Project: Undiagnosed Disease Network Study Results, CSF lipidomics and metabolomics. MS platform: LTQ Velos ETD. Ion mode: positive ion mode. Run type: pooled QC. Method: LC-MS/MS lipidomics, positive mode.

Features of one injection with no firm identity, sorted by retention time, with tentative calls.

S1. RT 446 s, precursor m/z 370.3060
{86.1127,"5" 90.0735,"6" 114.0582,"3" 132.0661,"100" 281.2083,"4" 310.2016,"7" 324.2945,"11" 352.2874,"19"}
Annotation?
Ion C20H40N3O3+, likely [M+H]+ of C20H39N3O3; structure open. Class: Carboxylic acids and derivatives. This scan alone may not settle the call.
Annotated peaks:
132.0661 C5H10NO3+

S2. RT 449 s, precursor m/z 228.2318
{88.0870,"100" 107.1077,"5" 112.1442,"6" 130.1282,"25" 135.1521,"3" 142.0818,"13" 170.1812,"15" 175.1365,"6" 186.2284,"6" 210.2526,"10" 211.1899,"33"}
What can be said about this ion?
Tentative composition C14H30NO+. This scan alone may not settle the call.

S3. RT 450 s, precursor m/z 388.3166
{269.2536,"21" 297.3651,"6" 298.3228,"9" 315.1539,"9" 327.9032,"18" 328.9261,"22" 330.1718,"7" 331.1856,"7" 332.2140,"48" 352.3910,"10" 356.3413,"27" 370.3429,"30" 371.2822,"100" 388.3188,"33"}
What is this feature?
Tentative composition C20H42N3O4+. Another ion of the same compound would help confirm this. Much of the strong signal is not assigned to this ion.

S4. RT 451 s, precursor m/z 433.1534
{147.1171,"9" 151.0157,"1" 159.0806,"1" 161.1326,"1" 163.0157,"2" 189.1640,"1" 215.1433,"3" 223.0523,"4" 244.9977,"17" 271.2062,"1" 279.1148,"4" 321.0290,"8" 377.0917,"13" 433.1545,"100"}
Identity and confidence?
Mass differences fit C4H8 to 377.0917. By mass alone: 161.1326 C12H17+, 147.1171 C11H15+. Ranked ion formulas (unconfirmed): C19H31O7P2+, score 0.41; C24H27NaO4P+, score 0.12.

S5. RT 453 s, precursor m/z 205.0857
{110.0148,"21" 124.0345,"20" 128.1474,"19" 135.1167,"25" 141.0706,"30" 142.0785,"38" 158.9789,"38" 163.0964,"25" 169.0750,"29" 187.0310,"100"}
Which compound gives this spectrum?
Tentative composition C12H13O3+. This scan alone may not settle the call.

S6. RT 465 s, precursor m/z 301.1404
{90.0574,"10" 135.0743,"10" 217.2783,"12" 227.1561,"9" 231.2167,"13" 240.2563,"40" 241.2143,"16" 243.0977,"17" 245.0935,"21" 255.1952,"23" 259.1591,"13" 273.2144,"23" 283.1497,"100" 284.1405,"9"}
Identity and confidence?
Tentative composition C16H22NaO4+. This scan alone may not settle the call.

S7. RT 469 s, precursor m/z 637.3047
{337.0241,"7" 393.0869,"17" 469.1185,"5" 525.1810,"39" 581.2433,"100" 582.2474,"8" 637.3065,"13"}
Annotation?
Tentative composition C33H51O8P2+. Another ion of the same compound would help confirm this.
Annotated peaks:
337.0241 C11H15O8P2+
393.0869 C15H23O8P2+
469.1185 C21H27O8P2+
525.1810 C25H35O8P2+
581.2433 C29H43O8P2+ loss of C4H8
637.3065 C33H51O8P2+ (precursor)

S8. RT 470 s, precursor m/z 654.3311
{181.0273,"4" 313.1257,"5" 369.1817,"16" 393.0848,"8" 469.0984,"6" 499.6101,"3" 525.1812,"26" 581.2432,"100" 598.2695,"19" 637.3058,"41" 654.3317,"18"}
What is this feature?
Tentative composition C33H54NO8P2+.
Chance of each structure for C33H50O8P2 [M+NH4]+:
CC(C)(C)c1ccc(OP2(=O)OCC3(CO2)COP(=O)(Oc2ccc(C(C)(C)C)cc2C(C)(C)C)OC3)c(C(C)(C)C)c1 0.33
not listed 0.67
Annotated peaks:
525.1812 C25H35O8P2+
581.2432 C29H43O8P2+ loss of C4H11N
598.2695 C29H46NO8P2+ loss of C4H8
637.3058 C33H51O8P2+ loss of NH3
654.3317 C33H54NO8P2+ (precursor)

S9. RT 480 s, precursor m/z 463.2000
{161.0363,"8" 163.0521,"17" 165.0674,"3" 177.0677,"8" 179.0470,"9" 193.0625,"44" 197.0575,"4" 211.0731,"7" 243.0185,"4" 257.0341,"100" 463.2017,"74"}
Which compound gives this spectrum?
Ranked ion formulas (unconfirmed): C21H37O7P2+, score 0.21.

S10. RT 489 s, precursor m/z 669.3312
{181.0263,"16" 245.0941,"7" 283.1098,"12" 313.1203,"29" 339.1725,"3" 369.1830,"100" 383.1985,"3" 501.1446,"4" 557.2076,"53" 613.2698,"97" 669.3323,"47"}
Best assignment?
Mass differences fit C4H8 to 613.2698. Ranked ion formulas (unconfirmed): C34H55O9P2+, score 0.38.

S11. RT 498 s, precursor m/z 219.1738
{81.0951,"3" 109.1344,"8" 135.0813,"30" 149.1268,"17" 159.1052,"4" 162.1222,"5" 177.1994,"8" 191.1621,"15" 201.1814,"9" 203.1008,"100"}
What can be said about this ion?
Tentative composition C15H23O+. This scan alone may not settle the call. Much of the strong signal is not assigned to this ion.

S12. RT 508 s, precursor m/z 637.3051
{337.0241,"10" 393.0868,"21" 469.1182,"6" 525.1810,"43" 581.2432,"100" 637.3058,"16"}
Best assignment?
Mass differences fit C4H8 to 581.2432. Ranked ion formulas (unconfirmed): C33H51O8P2+, score 0.43.

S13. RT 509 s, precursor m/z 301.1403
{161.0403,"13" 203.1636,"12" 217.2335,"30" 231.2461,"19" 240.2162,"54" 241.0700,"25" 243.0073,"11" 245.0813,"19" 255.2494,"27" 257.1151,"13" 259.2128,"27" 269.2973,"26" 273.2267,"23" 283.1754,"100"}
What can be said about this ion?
The ion is C16H22NaO4+. Another ion of the same compound would help confirm this.

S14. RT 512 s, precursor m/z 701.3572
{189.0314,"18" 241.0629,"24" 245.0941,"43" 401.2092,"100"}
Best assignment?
Tentative composition C35H59O10P2+.
Annotated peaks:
189.0314 C7H10O4P+
241.0629 C11H14O4P+
245.0941 C11H18O4P+
401.2092 C20H34O6P+

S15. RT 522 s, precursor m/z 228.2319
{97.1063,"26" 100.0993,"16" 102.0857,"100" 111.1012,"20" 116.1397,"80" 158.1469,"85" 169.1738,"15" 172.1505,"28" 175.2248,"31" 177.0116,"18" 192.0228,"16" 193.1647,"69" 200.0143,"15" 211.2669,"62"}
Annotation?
The ion is C14H30NO+. This scan alone may not settle the call.

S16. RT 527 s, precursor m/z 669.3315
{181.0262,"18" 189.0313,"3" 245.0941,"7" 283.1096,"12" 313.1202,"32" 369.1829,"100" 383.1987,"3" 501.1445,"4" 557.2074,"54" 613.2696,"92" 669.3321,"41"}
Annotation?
Mass differences fit C4H8 to 613.2696. Ranked ion formulas (unconfirmed): C34H55O9P2+, score 0.19.

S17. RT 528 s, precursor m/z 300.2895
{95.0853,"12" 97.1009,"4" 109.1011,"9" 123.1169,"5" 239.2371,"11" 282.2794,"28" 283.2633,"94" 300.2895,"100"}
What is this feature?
[M+H]+ of C18H37NO2; probably Palmitoylethanolamide, CCCCCCCCCCCCCCCC(=O)NCCO or a near isomer. Class: Organonitrogen compounds.
Chance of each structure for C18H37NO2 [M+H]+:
Palmitoylethanolamide, CCCCCCCCCCCCCCCC(=O)NCCO 0.74
2-aminoethyl hexadecanoate, CCCCCCCCCCCCCCCC(=O)OCCN 0.04
not listed 0.22
Annotated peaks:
95.0853 C7H11+
97.1009 C7H13+
109.1011 C8H13+
123.1169 C9H15+
239.2371 C16H31O+ loss of C2H7NO
282.2794 C18H36NO+ loss of H2O
283.2633 C18H35O2+ loss of NH3
300.2895 C18H38NO2+ (precursor)

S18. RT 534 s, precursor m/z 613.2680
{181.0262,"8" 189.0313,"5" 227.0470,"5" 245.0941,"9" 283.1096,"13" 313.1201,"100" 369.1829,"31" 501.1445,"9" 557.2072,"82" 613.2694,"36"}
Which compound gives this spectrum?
Mass differences fit C4H8 to 557.2072. Ranked ion formulas (unconfirmed): C30H47O9P2+, score 0.29.

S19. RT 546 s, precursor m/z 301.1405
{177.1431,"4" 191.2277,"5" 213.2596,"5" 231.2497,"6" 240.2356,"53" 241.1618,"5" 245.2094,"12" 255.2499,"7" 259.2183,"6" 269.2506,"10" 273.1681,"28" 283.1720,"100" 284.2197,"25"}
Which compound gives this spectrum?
The ion is C16H22NaO4+. Another ion of the same compound would help confirm this.

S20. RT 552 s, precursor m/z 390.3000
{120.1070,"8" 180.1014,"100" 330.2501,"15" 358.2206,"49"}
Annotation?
Tentative composition C24H40NO3+. This scan alone may not settle the call.
Annotated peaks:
180.1014 C10H14NO2+

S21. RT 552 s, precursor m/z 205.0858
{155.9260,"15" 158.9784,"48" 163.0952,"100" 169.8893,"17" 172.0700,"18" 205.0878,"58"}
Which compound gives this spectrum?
Tentative composition C12H13O3+.

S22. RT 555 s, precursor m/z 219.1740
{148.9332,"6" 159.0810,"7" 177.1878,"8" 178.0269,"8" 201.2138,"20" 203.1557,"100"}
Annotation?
Tentative composition C15H23O+. This scan alone may not settle the call. Much of the strong signal is not assigned to this ion.

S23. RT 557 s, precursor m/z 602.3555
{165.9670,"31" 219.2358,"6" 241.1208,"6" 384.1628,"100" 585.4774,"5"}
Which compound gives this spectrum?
The ion is C34H49N3NaO5+. This scan alone may not settle the call.

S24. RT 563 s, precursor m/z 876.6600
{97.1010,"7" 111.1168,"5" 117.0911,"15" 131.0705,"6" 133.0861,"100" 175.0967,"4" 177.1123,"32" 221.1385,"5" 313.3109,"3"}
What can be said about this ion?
Ion C44H94NO15+, likely [M+NH4]+ of C44H90O15; structure open. Class: Organooxygen compounds.
Chance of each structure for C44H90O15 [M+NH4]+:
CCCCCCCCCCCCCCCCOCCOCCOCCOCCOCCOCCOCCOCCOCCOCCOCCOCCOCCOCCO 0.48
not listed 0.52
Annotated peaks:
97.1010 C7H13+
111.1168 C8H15+
117.0911 C6H13O2+
131.0705 C6H11O3+
133.0861 C6H13O3+
175.0967 C8H15O4+
177.1123 C8H17O4+
221.1385 C10H21O5+

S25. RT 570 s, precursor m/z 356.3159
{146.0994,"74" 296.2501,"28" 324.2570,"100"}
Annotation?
Tentative composition C21H42NO3+. This scan alone may not settle the call. Much of the strong signal is not assigned to this ion.

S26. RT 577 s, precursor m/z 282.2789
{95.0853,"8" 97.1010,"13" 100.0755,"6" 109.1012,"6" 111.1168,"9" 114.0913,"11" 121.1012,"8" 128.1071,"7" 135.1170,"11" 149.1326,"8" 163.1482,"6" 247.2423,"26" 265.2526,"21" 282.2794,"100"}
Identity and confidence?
Tentatively the lipid FA 18:1 amide (C18H35NO, [M+H]+).
Annotated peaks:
95.0853 C7H11+
97.1010 C7H13+
100.0755 C5H10NO+
109.1012 C8H13+
111.1168 C8H15+
114.0913 C6H12NO+
121.1012 C9H13+
128.1071 C7H14NO+
135.1170 C10H15+
149.1326 C11H17+
247.2423 C18H31+ loss of H2O + NH3
265.2526 C18H33O+ loss of NH3
282.2794 C18H36NO+ (precursor)

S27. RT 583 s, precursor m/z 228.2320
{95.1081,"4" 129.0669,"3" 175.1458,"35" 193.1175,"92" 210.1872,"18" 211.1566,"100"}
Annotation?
Tentative composition C14H30NO+. This scan alone may not settle the call. Much of the strong signal is not assigned to this ion.

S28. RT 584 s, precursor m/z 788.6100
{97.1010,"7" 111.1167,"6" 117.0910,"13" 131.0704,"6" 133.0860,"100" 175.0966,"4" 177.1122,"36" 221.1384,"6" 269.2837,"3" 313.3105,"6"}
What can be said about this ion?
[M+NH4]+ of C40H82O13; a weak lead is CCCCCCCCCCCCCCCCOCCOCCOCCOCCOCCOCCOCCOCCOCCOCCOCCOCCO or something close to it. Class: Organooxygen compounds.
Chance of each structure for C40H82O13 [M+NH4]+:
CCCCCCCCCCCCCCCCOCCOCCOCCOCCOCCOCCOCCOCCOCCOCCOCCOCCO 0.58
CCCCCCCCC(CCCCCC)COCCOCCOCCOCCOCCOCCOCCOCCOCCOCCOCCOCCO 0.04
not listed 0.38
Annotated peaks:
97.1010 C7H13+
111.1167 C8H15+
117.0910 C6H13O2+
131.0704 C6H11O3+
133.0860 C6H13O3+
175.0966 C8H15O4+
177.1122 C8H17O4+
221.1384 C10H21O5+
313.3105 C20H41O2+

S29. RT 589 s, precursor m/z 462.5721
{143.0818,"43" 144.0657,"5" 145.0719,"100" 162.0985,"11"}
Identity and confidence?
By mass alone: 144.0657 C6H10NO3+, 143.0818 C6H11N2O2+.
